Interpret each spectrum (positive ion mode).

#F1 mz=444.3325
125.096 ... 555 (C8H13O+)
167.107 ... 73 (C10H15O2+)
169.122 ... 67 (C10H17O2+)
185.118 ... 404 (C10H17O3+)
209.154 ... 465 (C13H21O2+)
269.175 ... 426 (C15H25O4+ loss of C9H21NO2)
333.243 ... 101 (C21H33O3+ loss of C3H13NO3)
345.243 ... 260 (C22H33O3+ loss of C2H13NO3)
363.254 ... 543 (C22H35O4+ loss of C2H11NO2)
364.257 ... 99
381.264 ... 1000 (C22H37O5+ loss of C2H9NO)
382.268 ... 185
399.275 ... 878 (C22H39O6+ loss of C2H7N)
400.278 ... 148
ID: Ion formula probably C24H46NO6+. Confidence 0.65. RT 4.9 min.

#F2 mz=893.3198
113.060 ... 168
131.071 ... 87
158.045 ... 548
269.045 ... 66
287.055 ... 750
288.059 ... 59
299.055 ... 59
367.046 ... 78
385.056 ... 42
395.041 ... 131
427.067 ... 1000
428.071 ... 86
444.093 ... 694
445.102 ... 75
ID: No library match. No formula scored well. By mass alone: 131.071 C6H11O3+, 113.060 C6H9O2+. RT 5.4 min.

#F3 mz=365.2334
109.101 ... 157 (C8H13+)
121.101 ... 124 (C9H13+)
123.081 ... 85 (C8H11O+)
123.117 ... 84 (C9H15+)
125.096 ... 172 (C8H13O+)
127.039 ... 1000 (C6H7O3+)
153.055 ... 443 (C8H9O3+)
169.050 ... 472 (C8H9O4+ loss of C13H24O)
177.164 ... 130 (C13H21+ loss of C8H12O5)
203.180 ... 148 (C15H23+ loss of C6H10O5)
329.212 ... 158 (C21H29O3+ loss of 2 H2O)
337.071 ... 320
347.223 ... 158 (C21H31O4+ loss of H2O)
365.230 ... 91 (precursor)
ID: Ion formula probably C21H33O5+. Confidence 0.83. RT 5.4 min.
Ranked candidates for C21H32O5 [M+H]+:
14% Aulacocarpine a, COC(=O)C(=CCC1C2(CCC3C(C)(C)C(O)CCC13C)CO2)C1CO1
86% not listed

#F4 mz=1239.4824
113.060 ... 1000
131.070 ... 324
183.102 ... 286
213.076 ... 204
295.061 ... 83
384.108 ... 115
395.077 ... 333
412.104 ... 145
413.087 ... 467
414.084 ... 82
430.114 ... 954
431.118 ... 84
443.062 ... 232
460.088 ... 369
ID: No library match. No formula scored well. By mass alone: 131.070 C6H11O3+, 113.060 C6H9O2+. RT 5.5 min.

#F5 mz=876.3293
113.060 ... 910 (C6H9O2+)
131.070 ... 402 (C6H11O3+)
187.097 ... 69 (C9H15O4+)
225.112 ... 46 (C12H17O4+)
295.060 ... 143 (C17H11O5+)
367.081 ... 78 (C20H15O7+)
384.109 ... 78 (C20H18NO7+)
395.077 ... 401 (C21H15O8+)
396.080 ... 45
399.070 ... 65 (C20H15O9+)
412.104 ... 48 (C21H18NO8+)
413.087 ... 1000 (C21H17O9+)
414.091 ... 115
430.114 ... 365 (C21H20NO9+)
ID: Ion formula probably C42H54NO19+. Confidence 0.51. RT 5.6 min.

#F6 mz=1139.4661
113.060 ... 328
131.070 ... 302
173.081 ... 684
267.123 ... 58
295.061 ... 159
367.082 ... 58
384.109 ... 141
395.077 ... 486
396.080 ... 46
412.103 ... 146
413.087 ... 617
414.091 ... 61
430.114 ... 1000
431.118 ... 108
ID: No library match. No formula scored well. By mass alone: 131.070 C6H11O3+, 113.060 C6H9O2+. RT 5.2 min.

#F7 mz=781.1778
151.039 ... 414 (C8H7O3+)
152.043 ... 12
193.050 ... 148 (C10H9O4+)
219.029 ... 43 (C11H7O5+)
235.060 ... 66 (C12H11O5+)
261.040 ... 267 (C13H9O6+)
262.043 ... 18
273.040 ... 1000 (C14H9O6+)
274.043 ... 76
507.094 ... 10
ID: [M+H]+ of C41H32O16; best candidate, uncertain: Strepolyketide B, Cc1cc(O)cc(O)c1C(=O)c1c(O)cc(O)cc1Cc1cc(O)c(Cc2c(O)cc(Cc3cc(O)cc(O)c3C(=O)c3c(C)cc(O)cc3O)oc2=O)c(=O)o1. Confidence 0.65. RT 5.1 min.
Ranked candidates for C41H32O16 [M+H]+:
65% Strepolyketide B, Cc1cc(O)cc(O)c1C(=O)c1c(O)cc(O)cc1Cc1cc(O)c(Cc2c(O)cc(Cc3cc(O)cc(O)c3C(=O)c3c(C)cc(O)cc3O)oc2=O)c(=O)o1
35% not listed

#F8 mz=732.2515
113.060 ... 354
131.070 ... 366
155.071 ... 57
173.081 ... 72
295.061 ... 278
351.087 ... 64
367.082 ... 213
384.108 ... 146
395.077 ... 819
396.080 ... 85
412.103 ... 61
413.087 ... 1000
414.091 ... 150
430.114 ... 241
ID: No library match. Tentative formulas, best first: C35H42NO16+ (score 0.43, explains 93%). By mass alone: 155.071 C8H11O3+, 131.070 C6H11O3+, 113.060 C6H9O2+. RT 5.8 min.

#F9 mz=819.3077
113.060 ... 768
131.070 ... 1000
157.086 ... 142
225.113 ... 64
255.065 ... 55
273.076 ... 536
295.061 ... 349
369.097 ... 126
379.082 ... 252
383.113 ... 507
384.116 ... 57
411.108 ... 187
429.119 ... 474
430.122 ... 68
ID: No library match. No formula scored well. By mass alone: 157.086 C8H13O3+, 131.070 C6H11O3+, 113.060 C6H9O2+. RT 4.9 min.

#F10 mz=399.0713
269.045 ... 12
311.055 ... 70 (C17H11O6+ loss of C3H4O3)
315.050 ... 48 (C16H11O7+ loss of C4H4O2)
323.019 ... 194
324.023 ... 21
335.056 ... 23
339.051 ... 1000 (C18H11O7+ loss of C2H4O2)
340.054 ... 113
341.030 ... 76 (C17H9O8+ loss of C3H6O)
363.051 ... 172 (C20H11O7+ loss of 2 H2O)
364.054 ... 26
380.077 ... 11
ID: Ion formula probably C20H15O9+. Confidence 0.51. RT 5.3 min.

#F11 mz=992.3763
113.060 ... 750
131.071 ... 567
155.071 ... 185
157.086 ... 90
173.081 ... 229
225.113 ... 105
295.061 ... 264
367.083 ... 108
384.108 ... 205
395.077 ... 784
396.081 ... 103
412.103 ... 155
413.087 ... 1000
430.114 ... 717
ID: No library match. No formula scored well. By mass alone: 157.086 C8H13O3+, 155.071 C8H11O3+, 131.071 C6H11O3+, 113.060 C6H9O2+. RT 5.2 min.

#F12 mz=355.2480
139.039 ... 82 (C7H7O3+)
195.102 ... 77 (C11H15O3+ loss of C9H20O2)
209.118 ... 185 (C12H17O3+ loss of C8H18O2)
217.195 ... 50 (C16H25+ loss of C4H10O5)
223.133 ... 288 (C13H19O3+ loss of C7H16O2)
235.133 ... 55
237.149 ... 287 (C14H21O3+ loss of C6H14O2)
249.149 ... 166
251.165 ... 135 (C15H23O3+ loss of C5H12O2)
263.165 ... 292
277.180 ... 56 (C17H25O3+ loss of C3H10O2)
301.217 ... 40
319.227 ... 1000 (C20H31O3+ loss of 2 H2O)
320.231 ... 149
ID: C20H35O5+; most likely C20H34O5 as [M+H]+. No structure assigned. Confidence 0.83. RT 5.2 min.

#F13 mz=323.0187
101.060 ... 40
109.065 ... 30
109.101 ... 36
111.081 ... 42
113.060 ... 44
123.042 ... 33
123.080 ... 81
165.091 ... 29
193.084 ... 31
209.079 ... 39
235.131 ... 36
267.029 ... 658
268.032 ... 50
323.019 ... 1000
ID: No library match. Tentative formulas, best first: C9H13N2O7P2+ (score 0.27, explains 52%). By mass alone: 113.060 C6H9O2+, 111.081 C7H11O+, 109.101 C8H13+, 101.060 C5H9O2+. RT 5.4 min.

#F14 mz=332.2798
109.101 ... 1000 (C8H13+)
123.117 ... 527 (C9H15+)
137.133 ... 238 (C10H17+ loss of C8H21NO4)
147.117 ... 252 (C11H15+ loss of C7H23NO4)
151.112 ... 171 (C10H15O+ loss of C8H23NO3)
161.133 ... 198 (C12H17+ loss of C6H21NO4)
165.128 ... 309 (C11H17O+ loss of C7H21NO3)
179.143 ... 218 (C12H19O+ loss of C6H19NO3)
187.148 ... 212
209.154 ... 216
223.170 ... 337
243.211 ... 366 (C18H27+ loss of H11NO4)
261.222 ... 240 (C18H29O+ loss of H9NO3)
279.232 ... 607 (C18H31O2+ loss of 2 H2O + NH3)
ID: Ion formula probably C18H38NO4+. Confidence 0.64. RT 5.1 min.

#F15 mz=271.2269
109.101 ... 288 (C8H13+ loss of C8H18O3)
111.117 ... 538 (C8H15+ loss of C8H16O3)
121.101 ... 218 (C9H13+ loss of C7H18O3)
125.133 ... 190 (C9H17+ loss of C7H14O3)
133.101 ... 207 (C10H13+ loss of C6H18O3)
135.117 ... 255 (C10H15+ loss of C6H16O3)
139.112 ... 246 (C9H15O+ loss of C7H16O2)
147.117 ... 300 (C11H15+ loss of C5H16O3)
153.128 ... 240 (C10H17O+ loss of C6H14O2)
161.133 ... 443
165.128 ... 278
179.143 ... 356
217.196 ... 1000 (C16H25+ loss of 3 H2O)
235.206 ... 742 (C16H27O+ loss of 2 H2O)
ID: C16H31O3+; most likely C16H30O3 as [M+H]+. No structure assigned. Confidence 0.93. RT 4.8 min.

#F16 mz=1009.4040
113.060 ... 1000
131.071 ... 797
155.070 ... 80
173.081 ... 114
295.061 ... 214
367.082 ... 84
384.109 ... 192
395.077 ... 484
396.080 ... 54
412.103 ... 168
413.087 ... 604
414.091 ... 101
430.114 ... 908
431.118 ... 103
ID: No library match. No formula scored well. By mass alone: 155.070 C8H11O3+, 131.071 C6H11O3+, 113.060 C6H9O2+. RT 5.1 min.

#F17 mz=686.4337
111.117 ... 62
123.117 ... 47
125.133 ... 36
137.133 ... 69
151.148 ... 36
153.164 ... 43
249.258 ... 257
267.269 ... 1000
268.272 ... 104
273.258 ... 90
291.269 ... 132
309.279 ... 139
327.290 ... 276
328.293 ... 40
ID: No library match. Tentative formulas, best first: C32H64NO14+ (score 0.46, explains 88%). By mass alone: 137.133 C10H17+, 111.117 C8H15+. RT 5.7 min.

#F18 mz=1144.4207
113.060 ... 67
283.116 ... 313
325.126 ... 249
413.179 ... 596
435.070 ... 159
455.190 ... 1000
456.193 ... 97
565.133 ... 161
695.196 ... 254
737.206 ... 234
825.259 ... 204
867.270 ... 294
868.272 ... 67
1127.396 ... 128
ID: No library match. No formula scored well. Precursor loses NH3 to 1127.396. By mass alone: 113.060 C6H9O2+. RT 5.2 min.

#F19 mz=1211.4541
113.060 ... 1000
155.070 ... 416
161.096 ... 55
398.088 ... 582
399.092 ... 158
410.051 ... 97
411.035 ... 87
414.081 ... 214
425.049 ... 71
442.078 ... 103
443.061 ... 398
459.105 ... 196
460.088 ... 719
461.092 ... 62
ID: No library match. No formula scored well. By mass alone: 155.070 C8H11O3+, 113.060 C6H9O2+. RT 4.9 min.

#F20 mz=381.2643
109.101 ... 320 (C8H13+)
111.008 ... 134 (C5H3O3+)
121.101 ... 138 (C9H13+)
123.117 ... 271 (C9H15+)
125.096 ... 153 (C8H13O+)
127.039 ... 1000 (C6H7O3+)
137.133 ... 152 (C10H17+)
139.039 ... 190 (C7H7O3+)
297.040 ... 217
335.056 ... 334
345.243 ... 180 (C22H33O3+ loss of 2 H2O)
363.051 ... 923
363.254 ... 115 (C22H35O4+ loss of H2O)
364.054 ... 150
ID: Ion formula probably C22H37O5+. Confidence 0.84. RT 4.9 min.
Ranked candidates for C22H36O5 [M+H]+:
18% 4-hydroxy-6-(17-hydroxy-2-oxoheptadecyl)pyran-2-one, O=C(CCCCCCCCCCCCCCCO)Cc1cc(O)cc(=O)o1
3% Squamostolide, CC1C=C(CCCCCCCCCCCCC(O)C2CCC(=O)O2)C(=O)O1
79% not listed

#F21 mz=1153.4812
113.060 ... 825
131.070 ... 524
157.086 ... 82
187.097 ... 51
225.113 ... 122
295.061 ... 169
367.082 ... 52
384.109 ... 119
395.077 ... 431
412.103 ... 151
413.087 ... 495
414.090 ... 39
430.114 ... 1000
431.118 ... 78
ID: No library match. No formula scored well. By mass alone: 157.086 C8H13O3+, 131.070 C6H11O3+, 113.060 C6H9O2+. RT 5.6 min.

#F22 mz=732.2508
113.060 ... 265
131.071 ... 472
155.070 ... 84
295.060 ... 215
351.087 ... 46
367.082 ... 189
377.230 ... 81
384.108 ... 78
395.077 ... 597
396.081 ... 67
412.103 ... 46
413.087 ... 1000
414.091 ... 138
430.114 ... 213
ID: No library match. Tentative formulas, best first: C35H42NO16+ (score 0.51, explains 95%). Top candidate: [M+NH4]+ of C35H38O16. Assuming C35H42NO16+: peaks explained: 430.114 C21H20NO9+, 413.087 C21H17O9+, 412.103 C21H18NO8+, 395.077 C21H15O8+, 384.108 C20H18NO7+, 377.230 C22H33O5+, 367.082 C20H15O7+, 351.087 C20H15O6+, 295.060 C17H11O5+, 155.070 C8H11O3+, 131.071 C6H11O3+, 113.060 C6H9O2+. RT 5.2 min.

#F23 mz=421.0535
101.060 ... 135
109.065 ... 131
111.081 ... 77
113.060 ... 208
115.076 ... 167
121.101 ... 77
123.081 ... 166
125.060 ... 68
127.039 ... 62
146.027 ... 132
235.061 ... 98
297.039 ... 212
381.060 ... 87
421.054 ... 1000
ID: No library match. No formula scored well. By mass alone: 127.039 C6H7O3+, 125.060 C7H9O2+, 123.081 C8H11O+, 121.101 C9H13+, 115.076 C6H11O2+, 113.060 C6H9O2+, 111.081 C7H11O+, 109.065 C7H9O+, 101.060 C5H9O2+. RT 5.3 min.

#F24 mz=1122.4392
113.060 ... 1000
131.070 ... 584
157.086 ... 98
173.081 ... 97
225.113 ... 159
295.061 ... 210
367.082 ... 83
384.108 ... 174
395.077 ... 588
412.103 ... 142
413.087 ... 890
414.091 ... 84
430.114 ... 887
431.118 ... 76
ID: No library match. No formula scored well. By mass alone: 157.086 C8H13O3+, 131.070 C6H11O3+, 113.060 C6H9O2+. RT 5.3 min.

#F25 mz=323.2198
109.101 ... 8 (C8H13+)
111.081 ... 11 (C7H11O+)
113.060 ... 12 (C6H9O2+)
121.101 ... 8 (C9H13+)
123.081 ... 11 (C8H11O+)
125.096 ... 6
209.079 ... 12 (C9H14NaO4+ loss of C8H18)
224.092 ... 9
235.131 ... 6
265.105 ... 7
283.116 ... 7
305.209 ... 160 (C17H30NaO3+ loss of H2O)
306.212 ... 12
323.220 ... 1000 (precursor)
ID: C17H32NaO4+; most likely C17H32O4 as [M+Na]+. No structure assigned. Confidence 0.88. RT 5.0 min.

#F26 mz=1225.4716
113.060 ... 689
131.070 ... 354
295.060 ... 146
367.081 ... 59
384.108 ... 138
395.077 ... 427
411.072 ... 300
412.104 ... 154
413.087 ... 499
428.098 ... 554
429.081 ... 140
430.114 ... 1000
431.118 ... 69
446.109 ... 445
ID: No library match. No formula scored well. By mass alone: 131.070 C6H11O3+, 113.060 C6H9O2+. RT 5.5 min.

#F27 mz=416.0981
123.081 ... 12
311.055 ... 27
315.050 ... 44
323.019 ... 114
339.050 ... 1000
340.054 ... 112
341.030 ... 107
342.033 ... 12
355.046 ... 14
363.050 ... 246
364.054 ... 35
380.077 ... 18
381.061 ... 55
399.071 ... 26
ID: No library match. Tentative formulas, best first: C18H18ClF3N3O3+ (score 0.46, explains 93%); C12H24N3O9P2+ (score 0.21, explains 93%). RT 5.4 min.

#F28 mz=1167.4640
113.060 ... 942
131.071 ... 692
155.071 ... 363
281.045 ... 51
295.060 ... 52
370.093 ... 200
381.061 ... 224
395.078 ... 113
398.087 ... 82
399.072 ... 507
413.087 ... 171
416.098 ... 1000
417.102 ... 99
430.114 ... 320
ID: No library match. No formula scored well. By mass alone: 155.071 C8H11O3+, 131.071 C6H11O3+, 113.060 C6H9O2+. RT 5.6 min.

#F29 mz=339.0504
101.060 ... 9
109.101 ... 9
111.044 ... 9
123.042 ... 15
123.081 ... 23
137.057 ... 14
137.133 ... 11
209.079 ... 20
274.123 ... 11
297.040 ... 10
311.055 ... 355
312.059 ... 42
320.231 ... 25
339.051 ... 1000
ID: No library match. Tentative formulas, best first: C13H16NaO7S+ (score 0.17, explains 72%). Precursor loses CO to 311.055. By mass alone: 123.081 C8H11O+. RT 5.3 min.

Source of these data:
Organism or sample type: Streptomyces sp.
Acquired on: Q Exactive
Extract: methanol
Material: culture extract
Time: 14 days
Method: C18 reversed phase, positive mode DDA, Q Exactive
Medium: ISP-2 agar
Title: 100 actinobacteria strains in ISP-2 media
